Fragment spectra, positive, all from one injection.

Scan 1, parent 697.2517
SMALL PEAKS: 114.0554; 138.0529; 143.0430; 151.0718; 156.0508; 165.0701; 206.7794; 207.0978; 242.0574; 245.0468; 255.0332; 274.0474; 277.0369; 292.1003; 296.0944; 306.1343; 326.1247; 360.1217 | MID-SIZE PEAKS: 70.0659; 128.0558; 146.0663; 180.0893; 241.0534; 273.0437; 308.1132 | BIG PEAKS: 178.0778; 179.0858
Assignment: Best ion formula, uncertain: C40H38N2NaO8+. RT 8.7 min. Energy setting: 55.
Candidates for C20H19NO4 [2M+Na]+, with the chance of each: Fmoc-Pro-OH, O=C(O)C1CCCN1C(=O)OCC1c2ccccc2-c2ccccc21 30%; 2-(9H-fluoren-9-ylmethoxycarbonylamino)pent-4-enoic acid, C=CCC(NC(=O)OCC1c2ccccc2-c2ccccc21)C(=O)O 6%; C=CCN(CC(=O)O)C(=O)OCC1c2ccccc2-c2ccccc21 4%; not listed 60%
Peaks: m/z 326.1247 C15H20NO7+; m/z 308.1132 C15H18NO6+; m/z 306.1343 C16H20NO5+; m/z 179.0858 C14H11+; m/z 178.0778 C14H10+•; m/z 156.0508 C3H10NO6+; m/z 151.0718 C4H11N2O4+; m/z 143.0430 C3H8N2NaO3+; m/z 114.0554 C5H8NO2+; m/z 70.0659 C4H8N+

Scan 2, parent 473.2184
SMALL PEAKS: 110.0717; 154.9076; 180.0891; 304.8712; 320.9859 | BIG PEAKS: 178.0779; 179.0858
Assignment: Small ions: 110.0717 C5H8N3+. Tentative formulas, best first: C27H29N4O4+, score 0.28. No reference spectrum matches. RT 8.7 min. Energy setting: 55.

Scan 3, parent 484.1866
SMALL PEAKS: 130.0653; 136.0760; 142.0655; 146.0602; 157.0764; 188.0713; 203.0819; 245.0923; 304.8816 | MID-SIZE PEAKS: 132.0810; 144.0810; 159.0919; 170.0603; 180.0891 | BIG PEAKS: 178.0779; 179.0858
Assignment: C28H26N3O5+; most likely C28H25N3O5 as [M+H]+. No structure assigned. Class: Fluorenes. RT 8.7 min. Energy setting: 55.
Candidates for C28H25N3O5 [M+H]+, with the chance of each: O=C(O)CNC(=O)C(Cc1c[nH]c2ccccc12)NC(=O)OCC1c2ccccc2-c2ccccc21 (in silico) 16%; not listed 84%
Peaks: m/z 188.0713 C11H10NO2+; m/z 179.0858 C14H11+; m/z 178.0779 C14H10+•; m/z 170.0603 C11H8NO+; m/z 159.0919 C10H11N2+; m/z 144.0810 C10H10N+; m/z 132.0810 C9H10N+; m/z 130.0653 C9H8N+

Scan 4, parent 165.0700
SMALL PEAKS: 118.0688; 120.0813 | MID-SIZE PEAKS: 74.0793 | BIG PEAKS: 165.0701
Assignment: Best ion formula, uncertain: C13H9+. May be an in-source fragment. RT 8.7 min. Energy setting: 55.

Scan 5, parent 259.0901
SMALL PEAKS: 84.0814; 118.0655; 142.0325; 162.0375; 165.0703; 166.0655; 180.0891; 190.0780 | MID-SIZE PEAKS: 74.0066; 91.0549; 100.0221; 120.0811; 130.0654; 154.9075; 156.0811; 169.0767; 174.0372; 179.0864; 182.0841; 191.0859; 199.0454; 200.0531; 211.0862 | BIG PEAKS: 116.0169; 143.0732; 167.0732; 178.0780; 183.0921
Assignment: Tentative formulas, best first: C14H15N2OS+, score 0.90. If right, neutral C14H14N2OS, [M+H]+. Under C14H15N2OS+: assigned ions: 200.0531 C12H10NS+, 183.0921 C12H11N2+, 179.0864 C14H11+, 174.0372 C10H8NS+, 166.0655 C12H8N+, 165.0703 C13H9+, 162.0375 C9H8NS+, 156.0811 C11H10N+, 142.0325 C6H8NOS+, 130.0654 C9H8N+, 120.0811 C8H10N+, 118.0655 C8H8N+, 116.0169 C4H6NOS+, 100.0221 C4H6NS+, 91.0549 C7H7+, 84.0814 C5H10N+, 74.0066 C2H4NS+. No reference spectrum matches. RT 8.7 min. Energy setting: 55.

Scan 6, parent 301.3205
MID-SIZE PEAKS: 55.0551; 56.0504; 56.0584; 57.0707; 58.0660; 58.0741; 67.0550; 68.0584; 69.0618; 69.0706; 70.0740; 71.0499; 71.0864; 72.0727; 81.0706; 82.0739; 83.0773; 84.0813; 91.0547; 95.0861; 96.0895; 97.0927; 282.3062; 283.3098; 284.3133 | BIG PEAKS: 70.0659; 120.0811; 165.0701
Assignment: Losses from the precursor: H2O to 283.3098. Small ions: 95.0861 C7H11+, 91.0547 C7H7+, 84.0813 C5H10N+, 81.0706 C6H9+, 69.0706 C5H9+. Often a marker: 91.0547 (benzyl or tropylium), 84.0813 (lysine or pipecolate immonium); isomers are possible. No formula scored well. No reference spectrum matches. RT 8.7 min. Energy setting: 55.

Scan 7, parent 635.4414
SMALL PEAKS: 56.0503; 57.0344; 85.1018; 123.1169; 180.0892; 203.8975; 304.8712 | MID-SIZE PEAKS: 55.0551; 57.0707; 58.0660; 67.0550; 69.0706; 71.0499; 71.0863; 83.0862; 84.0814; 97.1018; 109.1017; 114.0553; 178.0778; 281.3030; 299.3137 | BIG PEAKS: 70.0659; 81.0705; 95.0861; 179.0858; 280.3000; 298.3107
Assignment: Small ions: 123.1169 C9H15+, 114.0553 C5H8NO2+, 109.1017 C8H13+, 97.1018 C7H13+, 95.0861 C7H11+, 85.1018 C6H13+, 84.0814 C5H10N+, 83.0862 C6H11+, 81.0705 C6H9+, 71.0499 C4H7O+, 69.0706 C5H9+. Often a marker: 84.0814 (lysine or pipecolate immonium); isomers are possible. No formula scored well. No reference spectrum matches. RT 8.7 min. Energy setting: 55.

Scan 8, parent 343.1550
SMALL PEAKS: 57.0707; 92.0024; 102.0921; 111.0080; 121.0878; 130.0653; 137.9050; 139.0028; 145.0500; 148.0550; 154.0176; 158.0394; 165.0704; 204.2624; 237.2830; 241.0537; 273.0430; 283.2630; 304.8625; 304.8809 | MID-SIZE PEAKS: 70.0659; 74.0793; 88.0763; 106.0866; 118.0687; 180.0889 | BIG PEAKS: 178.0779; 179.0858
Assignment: Small ions: 106.0866 C4H12NO2+, 88.0763 C4H10NO+. No formula scored well. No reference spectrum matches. RT 8.7 min. Energy setting: 55.

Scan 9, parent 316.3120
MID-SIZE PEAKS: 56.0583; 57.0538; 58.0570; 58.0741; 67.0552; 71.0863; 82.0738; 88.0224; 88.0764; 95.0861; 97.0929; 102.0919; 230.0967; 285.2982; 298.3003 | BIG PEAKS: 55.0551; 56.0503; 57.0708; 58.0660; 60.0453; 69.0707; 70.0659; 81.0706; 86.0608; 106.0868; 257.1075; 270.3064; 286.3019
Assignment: Losses from the precursor: CH2O to 286.3019, CH2O2 to 270.3064. Small ions: 106.0868 C4H12NO2+, 102.0919 C5H12NO+, 95.0861 C7H11+, 88.0764 C4H10NO+, 86.0608 C4H8NO+, 81.0706 C6H9+. No formula scored well. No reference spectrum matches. RT 8.7 min. Energy setting: 55.

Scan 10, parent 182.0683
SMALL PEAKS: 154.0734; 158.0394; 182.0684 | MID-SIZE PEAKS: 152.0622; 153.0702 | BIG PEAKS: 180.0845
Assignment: Best ion formula, uncertain: C13H9O+. What was isolated is the M+1 isotope of that ion. RT 8.7 min. Energy setting: 55.

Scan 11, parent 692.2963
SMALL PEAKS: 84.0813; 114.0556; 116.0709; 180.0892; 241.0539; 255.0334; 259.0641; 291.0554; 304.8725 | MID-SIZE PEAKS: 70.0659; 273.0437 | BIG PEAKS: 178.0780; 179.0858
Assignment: C40H42N3O8+; most likely C20H19NO4 as [2M+NH4]+. No structure assigned. This ion alone may not settle the call. RT 8.7 min. Energy setting: 55.
Peaks: m/z 179.0858 C14H11+; m/z 178.0780 C14H10+•; m/z 116.0709 C5H10NO2+; m/z 114.0556 C5H8NO2+; m/z 70.0659 C4H8N+

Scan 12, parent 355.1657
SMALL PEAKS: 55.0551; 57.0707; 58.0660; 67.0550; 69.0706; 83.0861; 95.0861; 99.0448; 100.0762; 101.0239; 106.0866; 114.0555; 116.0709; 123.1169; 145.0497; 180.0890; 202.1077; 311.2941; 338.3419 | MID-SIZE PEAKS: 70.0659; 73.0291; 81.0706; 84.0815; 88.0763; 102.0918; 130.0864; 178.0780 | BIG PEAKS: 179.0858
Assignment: C20H23N2O4+; most likely C20H22N2O4 as [M+H]+. No structure assigned. Class: Fluorenes. RT 8.7 min. Energy setting: 55.
Candidates for C20H19NO4 [M+NH4]+, with the chance of each: Fmoc-Pro-OH, O=C(O)C1CCCN1C(=O)OCC1c2ccccc2-c2ccccc21 12%; not listed 88%
Peaks: m/z 202.1077 C9H16NO4+; m/z 179.0858 C14H11+; m/z 178.0780 C14H10+•; m/z 145.0497 C6H9O4+; m/z 130.0864 C6H12NO2+; m/z 123.1169 C9H15+; m/z 114.0555 C5H8NO2+; m/z 106.0866 C4H12NO2+; m/z 102.0918 C5H12NO+; m/z 88.0763 C4H10NO+; m/z 84.0815 C5H10N+; m/z 81.0706 C6H9+; m/z 73.0291 C3H5O2+; m/z 70.0659 C4H8N+; m/z 69.0706 C5H9+; m/z 58.0660 C3H8N+; m/z 57.0707 C4H9+; m/z 55.0551 C4H7+

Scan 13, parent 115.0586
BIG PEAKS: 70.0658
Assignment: C5H8NO2+; most likely C5H7NO2 as [M+H]+. No structure assigned. What was isolated is the M+1 isotope of that ion. RT 8.7 min. Energy setting: 55.

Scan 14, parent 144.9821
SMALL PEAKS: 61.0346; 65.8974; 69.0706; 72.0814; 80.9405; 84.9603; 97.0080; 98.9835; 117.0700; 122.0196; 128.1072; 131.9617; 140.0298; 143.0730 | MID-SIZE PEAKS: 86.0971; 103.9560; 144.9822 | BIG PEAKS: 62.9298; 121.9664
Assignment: Likely inorganic or metal-containing ion. RT 8.7 min. Energy setting: 55.

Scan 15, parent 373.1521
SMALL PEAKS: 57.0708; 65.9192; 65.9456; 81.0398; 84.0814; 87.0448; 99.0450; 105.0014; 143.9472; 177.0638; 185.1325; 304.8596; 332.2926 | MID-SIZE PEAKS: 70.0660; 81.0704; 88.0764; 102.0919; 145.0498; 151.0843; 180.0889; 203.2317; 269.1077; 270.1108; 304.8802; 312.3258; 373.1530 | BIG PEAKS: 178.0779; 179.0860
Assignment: C21H22N2NaO3+; most likely C21H22N2O3 as [M+Na]+. No structure assigned. Class: Fluorenes. This ion alone may not settle the call. RT 8.7 min. Energy setting: 55.
Peaks: m/z 373.1530 C21H22N2NaO3+ (precursor); m/z 270.1108 C14H17NNaO3+; m/z 269.1077 C19H13N2+; m/z 185.1325 C14H17+; m/z 179.0860 C14H11+; m/z 178.0779 C14H10+•; m/z 177.0638 C7H10N2NaO2+; m/z 151.0843 C6H12N2NaO+; m/z 102.0919 C5H12NO+; m/z 99.0450 C5H7O2+; m/z 88.0764 C4H10NO+; m/z 87.0448 C4H7O2+; m/z 84.0814 C5H10N+; m/z 81.0704 C6H9+; m/z 70.0660 C4H8N+; m/z 57.0708 C4H9+

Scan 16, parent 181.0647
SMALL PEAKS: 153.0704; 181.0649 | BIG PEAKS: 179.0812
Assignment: C13H9O+; most likely C13H8O as [M+H]+. No structure assigned. Some main peaks are unassigned, so the spectrum may be mixed. The spectrum may be mixed. RT 8.7 min. Energy setting: 55.

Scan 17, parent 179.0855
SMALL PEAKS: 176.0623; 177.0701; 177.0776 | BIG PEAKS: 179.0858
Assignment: Ion formula C14H11+; adduct and structure open. May be an in-source fragment. RT 8.7 min. Energy setting: 55.

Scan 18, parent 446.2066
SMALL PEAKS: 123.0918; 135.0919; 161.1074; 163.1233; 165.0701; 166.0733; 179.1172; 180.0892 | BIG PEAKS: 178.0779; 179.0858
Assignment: No formula scored well. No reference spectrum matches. RT 8.7 min. Energy setting: 55.

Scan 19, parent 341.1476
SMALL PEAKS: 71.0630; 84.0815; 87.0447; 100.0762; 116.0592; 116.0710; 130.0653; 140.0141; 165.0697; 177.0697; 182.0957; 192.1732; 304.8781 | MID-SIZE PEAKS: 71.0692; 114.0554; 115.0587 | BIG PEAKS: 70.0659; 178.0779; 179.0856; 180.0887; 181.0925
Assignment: Small ions: 130.0653 C9H8N+, 114.0554 C5H8NO2+, 100.0762 C5H10NO+. No formula scored well. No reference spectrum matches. RT 8.7 min. Energy setting: 55.

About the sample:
Species: Bacteroides thetaiotaomicron
Instrument: Thermo Q-Exactive HF
Preparation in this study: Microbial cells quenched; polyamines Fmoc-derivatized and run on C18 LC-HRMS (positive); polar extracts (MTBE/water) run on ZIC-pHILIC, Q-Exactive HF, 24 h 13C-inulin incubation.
Material: microbial cells
Method: Fmoc-derivatization-LC-HRMS
Time: 24 h
Strain: ATCC 29148
Treatment: 13C-labelled inulin tracer
Title: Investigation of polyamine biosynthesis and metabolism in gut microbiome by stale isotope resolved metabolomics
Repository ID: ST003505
